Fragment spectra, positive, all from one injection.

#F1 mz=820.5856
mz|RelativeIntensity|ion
184.0732|22|C5H15NO4P+
185.0761|1|
809.5896|1|
810.5903|12|
817.9523|1|
820.5856|100|C47H83NO8P+ (precursor)
ID: Best ion formula, uncertain: C47H83NO8P+. RT = 386 s

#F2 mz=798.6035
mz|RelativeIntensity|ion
184.0731|28|C5H15NO4P+
739.4655|1|
794.6049|27|
798.5997|100|C45H85NO8P+ (precursor)
ID: Likely formula C45H84NO8P ([M+H]+, ion C45H85NO8P+). Likely class: Glycerophospholipids. RT = 406 s

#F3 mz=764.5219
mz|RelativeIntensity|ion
124.9997|2|
184.0735|91|C5H15NO4P+
337.2740|4|
524.4715|1|
546.4551|2|
579.5320|3|
623.5033|46|C41H67O4+
705.4871|1|
706.5383|7|
711.5788|2|
725.5657|2|
729.5190|3|
729.5891|100|
751.5647|2|
ID: Best ion formula, uncertain: C43H75NO8P+. Likely class: Glycerophospholipids. RT = 365 s

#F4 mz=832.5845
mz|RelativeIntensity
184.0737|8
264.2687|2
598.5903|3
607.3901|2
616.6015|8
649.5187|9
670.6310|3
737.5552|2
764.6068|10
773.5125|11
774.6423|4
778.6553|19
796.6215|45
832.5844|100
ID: Best ion formula, uncertain: C46H84NNaO8P+. This scan alone may not settle the call. RT = 465 s

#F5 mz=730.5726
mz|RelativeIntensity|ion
184.0718|6|
307.2970|6|
339.2893|52|C21H39O3+
367.3198|3|C23H43O3+
392.2893|23|
462.2939|5|
466.3396|3|
562.5596|4|
579.5393|6|C40H69NO+•
589.5526|25|C39H73O3+
590.5698|8|
641.5082|56|C41H70O3P+
677.5581|4|
730.5746|100|C41H81NO7P+ (precursor)
ID: The ion is C41H81NO7P+. Likely class: Glycerophospholipids. This scan alone may not settle the call. RT = 467 s

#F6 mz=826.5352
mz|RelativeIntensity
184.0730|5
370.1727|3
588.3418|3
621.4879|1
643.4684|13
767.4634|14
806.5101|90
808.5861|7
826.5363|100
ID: The ion is C46H78NNaO8P+. RT = 340 s

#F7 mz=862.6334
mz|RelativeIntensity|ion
184.0733|18|C5H15NO4P+
762.6023|6|
820.6213|19|C48H87NO7P+
859.8658|1|
862.6348|100|C50H89NO8P+ (precursor)
ID: Likely formula C50H88NO8P ([M+H]+, ion C50H89NO8P+). Likely class: Glycerophospholipids. RT = 437 s

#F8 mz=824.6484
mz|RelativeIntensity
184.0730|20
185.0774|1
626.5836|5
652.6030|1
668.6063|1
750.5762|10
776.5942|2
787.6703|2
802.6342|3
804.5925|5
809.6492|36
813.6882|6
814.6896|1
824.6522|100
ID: Best ion formula, uncertain: C48H91NO7P+. This scan alone may not settle the call. RT = 470 s

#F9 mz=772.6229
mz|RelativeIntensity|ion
124.9994|1|
184.0735|35|C5H15NO4P+
762.6005|16|
770.1479|1|
772.6220|100|C44H87NO7P+ (precursor)
ID: Likely formula C44H86NO7P ([M+H]+, ion C44H87NO7P+). Likely class: Glycerophospholipids. RT = 439 s

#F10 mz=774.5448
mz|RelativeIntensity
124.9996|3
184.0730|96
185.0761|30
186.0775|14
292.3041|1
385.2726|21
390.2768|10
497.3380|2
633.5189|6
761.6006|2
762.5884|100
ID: The ion is C45H77NO7P+. RT = 406 s

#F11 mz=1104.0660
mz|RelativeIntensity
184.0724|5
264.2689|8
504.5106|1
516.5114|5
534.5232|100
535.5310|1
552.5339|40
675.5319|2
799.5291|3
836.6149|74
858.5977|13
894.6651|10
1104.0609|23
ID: Best ion formula, uncertain: C70H139N2O6+. Some main peaks are unassigned, so the spectrum may be mixed. RT = 435 s

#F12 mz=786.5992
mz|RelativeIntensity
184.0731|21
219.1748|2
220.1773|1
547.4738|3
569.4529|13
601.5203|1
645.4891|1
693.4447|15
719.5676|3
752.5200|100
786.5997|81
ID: Best ion formula, uncertain: C44H85NO8P+. Some main peaks are unassigned, so the spectrum may be mixed. RT = 338 s

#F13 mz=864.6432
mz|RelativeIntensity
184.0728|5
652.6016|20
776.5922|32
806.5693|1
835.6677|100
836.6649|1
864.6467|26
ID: Best ion formula, uncertain: C50H91NO8P+. This scan alone may not settle the call. Some main peaks are unassigned, so the spectrum may be mixed. RT = 470 s

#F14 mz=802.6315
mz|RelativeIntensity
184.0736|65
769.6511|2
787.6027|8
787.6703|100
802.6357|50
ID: The ion is C45H89NO8P+. RT = 469 s

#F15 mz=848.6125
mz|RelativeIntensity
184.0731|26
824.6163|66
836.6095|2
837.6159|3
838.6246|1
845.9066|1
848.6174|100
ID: Best ion formula, uncertain: C49H87NO8P+. This scan alone may not settle the call. RT = 430 s

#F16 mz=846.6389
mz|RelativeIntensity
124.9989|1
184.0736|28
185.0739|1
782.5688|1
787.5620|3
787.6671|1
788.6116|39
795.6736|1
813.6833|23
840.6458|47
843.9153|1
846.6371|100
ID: Best ion formula, uncertain: C48H90NNaO7P+. This scan alone may not settle the call. RT = 468 s

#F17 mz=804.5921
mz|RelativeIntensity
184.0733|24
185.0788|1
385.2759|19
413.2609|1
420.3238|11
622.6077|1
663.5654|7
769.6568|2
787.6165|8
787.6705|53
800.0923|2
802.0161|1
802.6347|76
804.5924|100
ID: The ion is C47H83NO7P+. RT = 469 s

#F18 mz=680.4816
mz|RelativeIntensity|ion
383.1415|1|
439.2041|5|C26H32O4P+
495.2668|20|C30H40O4P+
551.3295|21|C34H48O4P+
607.3923|29|C38H56O4P+
663.4550|100|C42H64O4P+
680.4807|9|C42H67NO4P+ (precursor)
ID: [M+NH4]+ of C42H63O4P, probably Tris(2,4-di-tert-butylphenyl)phosphate, CC(C)(C)c1ccc(OP(=O)(Oc2ccc(C(C)(C)C)cc2C(C)(C)C)Oc2ccc(C(C)(C)C)cc2C(C)(C)C)c(C(C)(C)C)c1. RT = 462 s.
Candidates for C42H63O4P [M+NH4]+, with the chance of each: 73% Tris(2,4-di-tert-butylphenyl)phosphate, CC(C)(C)c1ccc(OP(=O)(Oc2ccc(C(C)(C)C)cc2C(C)(C)C)Oc2ccc(C(C)(C)C)cc2C(C)(C)C)c(C(C)(C)C)c1; 4% tris(3,5-ditert-butylphenyl) phosphate, CC(C)(C)c1cc(OP(=O)(Oc2cc(C(C)(C)C)cc(C(C)(C)C)c2)Oc2cc(C(C)(C)C)cc(C(C)(C)C)c2)cc(C(C)(C)C)c1; 23% other

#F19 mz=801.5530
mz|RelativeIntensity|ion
203.1432|6|C14H19O+
219.1745|100|C15H23O+
219.7932|2|
219.9230|3|
220.0220|2|
220.0385|2|
220.1424|7|
220.2575|2|
672.3986|2|
728.4631|8|C44H62N3O6+
754.5358|3|
784.5251|42|C48H70N3O6+
798.9837|3|
801.5496|87|C48H73N4O6+ (precursor)
ID: [M+NH4]+ of C48H69N3O6; best candidate, uncertain: Irganox 3114, CC(C)(C)c1cc(Cn2c(=O)n(Cc3cc(C(C)(C)C)c(O)c(C(C)(C)C)c3)c(=O)n(Cc3cc(C(C)(C)C)c(O)c(C(C)(C)C)c3)c2=O)cc(C(C)(C)C)c1O. Likely class: Benzene and substituted derivatives. RT = 340 s.
Candidates for C48H69N3O6 [M+NH4]+, with the chance of each: 66% Irganox 3114, CC(C)(C)c1cc(Cn2c(=O)n(Cc3cc(C(C)(C)C)c(O)c(C(C)(C)C)c3)c(=O)n(Cc3cc(C(C)(C)C)c(O)c(C(C)(C)C)c3)c2=O)cc(C(C)(C)C)c1O; 34% other

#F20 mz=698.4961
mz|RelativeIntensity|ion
119.0854|26|C9H11+
413.3289|3|
547.3975|4|C33H55O6+
561.3808|2|
681.4730|100|C42H65O7+
698.4995|42|C42H68NO7+ (precursor)
ID: Best ion formula, uncertain: C42H68NO7+. RT = 369 s.
Candidates for C42H64O7 [M+NH4]+, with the chance of each: 14% CCCCCCCCCCCCCCCCCC(=O)OCC(O)C1OC(c2ccc(C)c(C)c2)OC2COC(c3ccc(C)c(C)c3)OC21; 86% other

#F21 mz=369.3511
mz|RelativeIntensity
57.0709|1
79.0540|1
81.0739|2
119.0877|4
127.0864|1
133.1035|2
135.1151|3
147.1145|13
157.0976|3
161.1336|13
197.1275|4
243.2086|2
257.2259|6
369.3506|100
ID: Best ion formula, uncertain: C27H45+. This scan alone may not settle the call. RT = 479 s

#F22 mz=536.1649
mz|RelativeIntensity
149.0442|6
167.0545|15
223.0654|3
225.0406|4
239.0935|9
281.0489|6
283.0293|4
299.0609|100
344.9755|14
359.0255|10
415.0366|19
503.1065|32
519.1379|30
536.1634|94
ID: Reads as siloxane background ion. RT = 417 s

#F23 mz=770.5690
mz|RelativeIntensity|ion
184.0730|25|C5H15NO4P+
185.0757|1|
734.5587|20|
768.0939|1|
770.5690|100|C43H81NO8P+ (precursor)
ID: Best ion formula, uncertain: C43H81NO8P+. RT = 370 s

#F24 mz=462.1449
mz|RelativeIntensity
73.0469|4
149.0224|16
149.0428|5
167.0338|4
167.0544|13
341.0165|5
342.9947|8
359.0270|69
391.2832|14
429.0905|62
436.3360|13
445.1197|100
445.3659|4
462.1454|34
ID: Reads as siloxane background ion. RT = 364 s

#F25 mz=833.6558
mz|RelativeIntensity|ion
124.9994|2|
184.0737|100|C5H15NO4P+
600.5029|2|
650.5175|1|
724.4990|2|
779.5605|3|
783.5720|31|
783.6348|12|C45H88N2O6P+
831.9251|2|
833.6526|54|C49H90N2O6P+ (precursor)
ID: Likely formula C49H89N2O6P ([M+H]+, ion C49H90N2O6P+). RT = 409 s

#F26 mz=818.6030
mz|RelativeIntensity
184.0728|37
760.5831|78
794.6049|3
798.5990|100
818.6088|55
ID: Best ion formula, uncertain: C48H85NO7P+. This scan alone may not settle the call. RT = 407 s

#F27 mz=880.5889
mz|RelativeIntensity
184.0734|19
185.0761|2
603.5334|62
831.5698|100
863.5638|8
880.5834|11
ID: Best ion formula, uncertain: C45H87NO13P+. This scan alone may not settle the call. RT = 356 s

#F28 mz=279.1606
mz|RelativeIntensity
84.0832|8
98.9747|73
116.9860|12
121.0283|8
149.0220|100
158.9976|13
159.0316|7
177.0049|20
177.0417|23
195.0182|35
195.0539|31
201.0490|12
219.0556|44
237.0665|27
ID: The ion is C16H23O4+. Some main peaks are unassigned, so the spectrum may be mixed. RT = 463 s

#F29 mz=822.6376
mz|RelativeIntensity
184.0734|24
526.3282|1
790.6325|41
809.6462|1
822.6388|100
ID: Best ion formula, uncertain: C48H89NO7P+. RT = 472 s

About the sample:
Organism: Mus musculus
Sample: time: 10 months; treatment: maternal Western high-fat diet, no BPA; material: plasma
Data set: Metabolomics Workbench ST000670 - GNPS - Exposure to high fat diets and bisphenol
